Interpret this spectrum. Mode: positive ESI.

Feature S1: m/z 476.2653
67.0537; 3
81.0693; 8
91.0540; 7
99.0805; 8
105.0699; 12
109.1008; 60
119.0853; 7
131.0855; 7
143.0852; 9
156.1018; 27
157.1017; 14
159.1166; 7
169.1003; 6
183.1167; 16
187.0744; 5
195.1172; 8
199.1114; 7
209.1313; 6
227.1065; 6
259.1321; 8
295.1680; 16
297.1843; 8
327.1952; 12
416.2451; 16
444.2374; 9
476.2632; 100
Precursor loses CH4O to 444.2374, C2H4O2 to 416.2451. Low-mass fragments fit 156.1018 C8H14NO2+, 143.0852 C11H11+, 119.0853 C9H11+, 109.1008 C8H13+, 105.0699 C8H9+, 99.0805 C6H11O+, 91.0540 C7H7+, 81.0693 C6H9+, 67.0537 C5H7+. tR 704 s.

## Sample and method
Organism: Dictyota menstrualis
Instrument: impact II
Preparation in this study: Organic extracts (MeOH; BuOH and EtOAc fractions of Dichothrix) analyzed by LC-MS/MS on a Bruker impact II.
Dataset: Sea Urchin Feeding studies
